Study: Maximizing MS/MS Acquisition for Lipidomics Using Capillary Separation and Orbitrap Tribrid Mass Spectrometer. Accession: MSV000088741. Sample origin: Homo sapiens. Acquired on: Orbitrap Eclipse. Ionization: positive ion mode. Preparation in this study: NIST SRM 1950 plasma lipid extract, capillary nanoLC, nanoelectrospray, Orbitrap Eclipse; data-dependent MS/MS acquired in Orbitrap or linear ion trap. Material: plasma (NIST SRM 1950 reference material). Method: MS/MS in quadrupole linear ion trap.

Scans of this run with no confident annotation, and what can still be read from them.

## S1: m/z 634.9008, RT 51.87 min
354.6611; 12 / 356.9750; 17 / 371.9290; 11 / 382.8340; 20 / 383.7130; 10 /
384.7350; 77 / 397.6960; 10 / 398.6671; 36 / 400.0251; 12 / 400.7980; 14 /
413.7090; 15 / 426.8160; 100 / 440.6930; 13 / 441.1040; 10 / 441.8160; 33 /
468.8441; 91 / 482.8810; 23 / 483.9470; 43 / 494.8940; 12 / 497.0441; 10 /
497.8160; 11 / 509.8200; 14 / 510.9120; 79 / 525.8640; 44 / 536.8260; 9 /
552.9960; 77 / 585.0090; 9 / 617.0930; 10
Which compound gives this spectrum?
Likely inorganic or metal-containing ion.

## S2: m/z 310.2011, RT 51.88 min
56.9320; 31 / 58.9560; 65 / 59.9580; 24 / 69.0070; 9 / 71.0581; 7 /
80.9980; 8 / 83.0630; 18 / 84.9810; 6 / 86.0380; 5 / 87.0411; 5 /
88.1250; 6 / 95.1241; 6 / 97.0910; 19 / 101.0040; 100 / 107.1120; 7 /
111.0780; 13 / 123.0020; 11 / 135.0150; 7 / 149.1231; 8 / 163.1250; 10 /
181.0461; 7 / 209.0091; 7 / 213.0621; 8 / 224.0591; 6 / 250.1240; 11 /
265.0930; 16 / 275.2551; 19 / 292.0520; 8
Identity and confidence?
Ion formula probably C17H28NO4+. Much of the strong signal is not assigned to this ion.

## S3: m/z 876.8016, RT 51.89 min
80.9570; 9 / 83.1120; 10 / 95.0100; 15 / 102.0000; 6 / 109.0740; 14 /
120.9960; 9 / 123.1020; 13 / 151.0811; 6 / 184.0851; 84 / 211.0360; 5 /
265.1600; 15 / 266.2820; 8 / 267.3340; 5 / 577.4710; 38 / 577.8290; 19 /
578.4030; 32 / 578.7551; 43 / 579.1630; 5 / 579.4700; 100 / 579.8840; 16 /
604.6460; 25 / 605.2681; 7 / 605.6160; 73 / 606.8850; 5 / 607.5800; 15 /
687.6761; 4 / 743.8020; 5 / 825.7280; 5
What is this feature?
Ion formula probably C55H106NO6+. Much of the strong signal is not assigned to this ion.

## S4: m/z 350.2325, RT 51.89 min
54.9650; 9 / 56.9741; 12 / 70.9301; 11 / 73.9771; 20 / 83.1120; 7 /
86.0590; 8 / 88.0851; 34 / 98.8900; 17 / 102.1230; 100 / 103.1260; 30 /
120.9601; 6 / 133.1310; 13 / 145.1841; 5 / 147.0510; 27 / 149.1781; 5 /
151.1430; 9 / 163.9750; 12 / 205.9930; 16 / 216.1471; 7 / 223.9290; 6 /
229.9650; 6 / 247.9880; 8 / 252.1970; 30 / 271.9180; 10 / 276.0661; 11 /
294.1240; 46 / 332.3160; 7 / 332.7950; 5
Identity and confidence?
Ion formula probably C20H32NO4+. Much of the strong signal is not assigned to this ion.

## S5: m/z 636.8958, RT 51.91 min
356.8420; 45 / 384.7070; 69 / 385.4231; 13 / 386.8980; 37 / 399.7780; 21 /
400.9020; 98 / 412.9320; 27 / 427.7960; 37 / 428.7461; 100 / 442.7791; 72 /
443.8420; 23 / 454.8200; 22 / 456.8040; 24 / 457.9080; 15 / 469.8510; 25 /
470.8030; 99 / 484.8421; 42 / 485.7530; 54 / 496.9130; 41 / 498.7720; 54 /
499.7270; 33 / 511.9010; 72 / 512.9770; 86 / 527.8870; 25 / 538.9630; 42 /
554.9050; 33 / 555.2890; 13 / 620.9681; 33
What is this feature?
Likely inorganic or metal-containing ion.

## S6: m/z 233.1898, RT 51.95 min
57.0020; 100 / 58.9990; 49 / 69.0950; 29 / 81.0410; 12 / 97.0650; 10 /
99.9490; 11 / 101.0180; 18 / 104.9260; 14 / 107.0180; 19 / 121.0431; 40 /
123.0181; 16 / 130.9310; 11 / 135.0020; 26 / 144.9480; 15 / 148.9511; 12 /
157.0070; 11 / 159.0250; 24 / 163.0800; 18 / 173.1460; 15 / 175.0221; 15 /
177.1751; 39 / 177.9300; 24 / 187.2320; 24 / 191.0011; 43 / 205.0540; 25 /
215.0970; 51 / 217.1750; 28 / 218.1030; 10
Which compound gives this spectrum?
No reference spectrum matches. No formula scored well.

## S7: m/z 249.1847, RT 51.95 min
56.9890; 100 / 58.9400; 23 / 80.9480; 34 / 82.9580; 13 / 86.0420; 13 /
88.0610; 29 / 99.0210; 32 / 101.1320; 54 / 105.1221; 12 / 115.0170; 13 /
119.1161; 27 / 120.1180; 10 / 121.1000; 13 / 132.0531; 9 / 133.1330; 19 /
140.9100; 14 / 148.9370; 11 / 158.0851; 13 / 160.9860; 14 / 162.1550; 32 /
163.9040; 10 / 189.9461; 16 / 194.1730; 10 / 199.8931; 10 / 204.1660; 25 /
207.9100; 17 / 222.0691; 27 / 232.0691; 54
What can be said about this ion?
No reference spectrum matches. No formula scored well.

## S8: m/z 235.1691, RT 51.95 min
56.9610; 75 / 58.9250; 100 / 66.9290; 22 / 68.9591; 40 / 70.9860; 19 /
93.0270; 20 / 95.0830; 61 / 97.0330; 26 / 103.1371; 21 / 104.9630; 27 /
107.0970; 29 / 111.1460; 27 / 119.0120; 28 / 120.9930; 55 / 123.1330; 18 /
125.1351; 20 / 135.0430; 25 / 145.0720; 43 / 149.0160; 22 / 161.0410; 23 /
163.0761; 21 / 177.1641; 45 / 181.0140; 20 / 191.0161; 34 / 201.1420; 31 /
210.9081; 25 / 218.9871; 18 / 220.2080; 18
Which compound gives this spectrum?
Ion formula probably C15H23O2+. Much of the strong signal is not assigned to this ion.

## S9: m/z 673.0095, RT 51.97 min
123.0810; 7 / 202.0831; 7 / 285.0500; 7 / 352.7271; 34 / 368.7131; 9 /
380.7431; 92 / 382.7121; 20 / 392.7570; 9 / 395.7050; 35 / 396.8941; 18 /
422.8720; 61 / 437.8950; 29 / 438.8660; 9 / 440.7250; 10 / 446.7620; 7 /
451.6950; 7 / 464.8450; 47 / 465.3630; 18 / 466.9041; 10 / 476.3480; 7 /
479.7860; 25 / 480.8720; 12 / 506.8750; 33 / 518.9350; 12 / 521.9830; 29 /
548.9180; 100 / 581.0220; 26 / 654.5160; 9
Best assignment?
Likely inorganic or metal-containing ion.

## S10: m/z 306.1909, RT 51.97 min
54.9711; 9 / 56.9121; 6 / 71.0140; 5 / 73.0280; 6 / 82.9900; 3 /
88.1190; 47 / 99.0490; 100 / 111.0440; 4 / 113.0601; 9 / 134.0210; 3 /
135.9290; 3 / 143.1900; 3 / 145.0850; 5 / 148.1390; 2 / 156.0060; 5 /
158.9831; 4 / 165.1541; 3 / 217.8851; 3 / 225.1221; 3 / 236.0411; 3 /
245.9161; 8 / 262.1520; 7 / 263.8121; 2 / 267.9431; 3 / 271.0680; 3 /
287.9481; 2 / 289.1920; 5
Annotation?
Ion formula probably C14H28NO6+. This scan alone may not settle the call. Much of the strong signal is not assigned to this ion.

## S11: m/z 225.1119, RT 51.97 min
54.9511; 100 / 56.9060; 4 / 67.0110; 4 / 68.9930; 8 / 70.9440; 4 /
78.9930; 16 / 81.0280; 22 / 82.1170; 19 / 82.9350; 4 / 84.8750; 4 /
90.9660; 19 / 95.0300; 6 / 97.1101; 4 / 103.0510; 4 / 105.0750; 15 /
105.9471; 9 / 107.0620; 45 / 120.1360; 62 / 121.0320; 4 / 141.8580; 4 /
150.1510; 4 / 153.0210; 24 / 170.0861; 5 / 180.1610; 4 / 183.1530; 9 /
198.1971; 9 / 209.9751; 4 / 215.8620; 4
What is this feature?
Ion formula probably C12H17O4+. This scan alone may not settle the call. Much of the strong signal is not assigned to this ion.

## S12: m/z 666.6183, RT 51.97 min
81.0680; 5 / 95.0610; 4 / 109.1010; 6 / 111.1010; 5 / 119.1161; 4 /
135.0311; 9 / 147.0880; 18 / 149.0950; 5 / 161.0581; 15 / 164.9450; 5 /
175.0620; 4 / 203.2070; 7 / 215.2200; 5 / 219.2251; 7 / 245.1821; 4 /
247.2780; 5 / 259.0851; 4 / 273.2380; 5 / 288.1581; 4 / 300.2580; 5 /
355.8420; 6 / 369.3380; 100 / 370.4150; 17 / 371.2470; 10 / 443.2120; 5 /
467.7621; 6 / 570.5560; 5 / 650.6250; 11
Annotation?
Ion formula probably C45H80NO2+. This scan alone may not settle the call.
Peaks: 109.1010 C8H13+; 369.3380 C26H43N+•

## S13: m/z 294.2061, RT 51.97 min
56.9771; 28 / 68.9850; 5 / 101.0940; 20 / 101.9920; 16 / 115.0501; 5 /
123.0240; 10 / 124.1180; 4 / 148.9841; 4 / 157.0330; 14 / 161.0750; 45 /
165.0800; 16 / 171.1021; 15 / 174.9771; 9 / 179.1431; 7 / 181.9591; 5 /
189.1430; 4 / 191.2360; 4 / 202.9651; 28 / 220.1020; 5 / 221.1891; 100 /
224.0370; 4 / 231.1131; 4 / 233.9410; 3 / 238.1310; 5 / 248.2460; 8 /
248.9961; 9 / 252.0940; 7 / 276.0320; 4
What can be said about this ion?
Ion formula probably C17H28NO3+.

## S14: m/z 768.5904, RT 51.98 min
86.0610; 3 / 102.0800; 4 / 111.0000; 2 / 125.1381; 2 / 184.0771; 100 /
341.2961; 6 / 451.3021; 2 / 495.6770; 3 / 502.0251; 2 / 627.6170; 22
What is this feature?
Ion formula probably C44H83NO7P+.

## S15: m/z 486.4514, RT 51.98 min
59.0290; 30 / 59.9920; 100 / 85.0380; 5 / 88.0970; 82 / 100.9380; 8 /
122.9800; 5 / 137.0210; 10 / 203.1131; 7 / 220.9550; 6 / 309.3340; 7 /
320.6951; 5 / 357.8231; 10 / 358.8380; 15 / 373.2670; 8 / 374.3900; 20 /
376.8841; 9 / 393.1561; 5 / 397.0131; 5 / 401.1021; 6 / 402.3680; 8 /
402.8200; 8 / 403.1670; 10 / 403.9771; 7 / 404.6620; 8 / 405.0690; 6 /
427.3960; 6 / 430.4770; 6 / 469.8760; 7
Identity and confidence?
Ion formula probably C29H60NO4+. Much of the strong signal is not assigned to this ion.

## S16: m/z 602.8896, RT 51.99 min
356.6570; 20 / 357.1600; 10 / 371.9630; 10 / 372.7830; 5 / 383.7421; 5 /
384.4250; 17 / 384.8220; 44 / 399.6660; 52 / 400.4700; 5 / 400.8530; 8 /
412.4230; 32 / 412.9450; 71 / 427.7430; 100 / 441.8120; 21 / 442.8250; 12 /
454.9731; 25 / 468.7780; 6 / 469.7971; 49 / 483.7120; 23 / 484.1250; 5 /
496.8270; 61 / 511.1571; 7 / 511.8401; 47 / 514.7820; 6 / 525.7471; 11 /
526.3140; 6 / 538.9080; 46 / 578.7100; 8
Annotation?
Likely inorganic or metal-containing ion.

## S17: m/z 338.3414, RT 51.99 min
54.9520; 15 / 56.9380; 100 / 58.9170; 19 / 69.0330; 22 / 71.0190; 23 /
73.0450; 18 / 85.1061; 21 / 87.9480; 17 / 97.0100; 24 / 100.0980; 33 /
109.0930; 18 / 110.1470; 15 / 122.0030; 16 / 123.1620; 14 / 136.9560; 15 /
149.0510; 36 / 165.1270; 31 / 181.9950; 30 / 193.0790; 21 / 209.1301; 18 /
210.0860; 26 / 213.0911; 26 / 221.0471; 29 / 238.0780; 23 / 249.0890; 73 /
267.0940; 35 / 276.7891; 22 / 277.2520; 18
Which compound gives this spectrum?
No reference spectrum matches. No formula scored well.

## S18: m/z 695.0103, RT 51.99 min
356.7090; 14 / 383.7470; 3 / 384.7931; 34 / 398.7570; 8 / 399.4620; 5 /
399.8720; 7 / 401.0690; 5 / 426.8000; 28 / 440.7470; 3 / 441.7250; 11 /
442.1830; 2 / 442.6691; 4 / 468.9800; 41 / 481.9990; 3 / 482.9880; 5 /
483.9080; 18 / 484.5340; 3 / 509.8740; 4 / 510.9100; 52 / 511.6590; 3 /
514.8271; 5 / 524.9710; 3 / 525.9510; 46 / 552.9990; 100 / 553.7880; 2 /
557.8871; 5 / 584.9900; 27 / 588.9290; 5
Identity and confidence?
Likely inorganic or metal-containing ion.

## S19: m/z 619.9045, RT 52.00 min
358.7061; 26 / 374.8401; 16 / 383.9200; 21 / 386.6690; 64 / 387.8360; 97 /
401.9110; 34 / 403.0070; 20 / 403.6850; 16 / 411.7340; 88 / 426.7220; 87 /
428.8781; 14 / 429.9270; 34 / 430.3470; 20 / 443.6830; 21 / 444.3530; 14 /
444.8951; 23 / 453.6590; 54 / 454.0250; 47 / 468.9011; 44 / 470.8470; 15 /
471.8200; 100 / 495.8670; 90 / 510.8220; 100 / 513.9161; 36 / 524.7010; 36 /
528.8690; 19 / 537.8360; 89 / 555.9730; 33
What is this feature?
Likely inorganic or metal-containing ion.
